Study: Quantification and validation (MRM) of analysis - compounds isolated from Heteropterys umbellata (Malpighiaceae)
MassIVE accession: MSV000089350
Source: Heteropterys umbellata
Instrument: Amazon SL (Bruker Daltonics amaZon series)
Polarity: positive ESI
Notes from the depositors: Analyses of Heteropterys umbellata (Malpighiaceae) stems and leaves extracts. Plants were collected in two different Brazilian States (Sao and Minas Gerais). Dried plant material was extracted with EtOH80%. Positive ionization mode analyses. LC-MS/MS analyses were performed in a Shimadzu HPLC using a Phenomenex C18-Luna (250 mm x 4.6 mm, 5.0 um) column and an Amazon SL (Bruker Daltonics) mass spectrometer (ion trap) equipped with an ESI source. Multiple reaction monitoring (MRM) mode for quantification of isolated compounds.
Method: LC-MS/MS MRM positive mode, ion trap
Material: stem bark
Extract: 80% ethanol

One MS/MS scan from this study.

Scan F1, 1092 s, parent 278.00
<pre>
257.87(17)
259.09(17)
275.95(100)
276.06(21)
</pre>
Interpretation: Reads as inorganic or metal-containing ion.
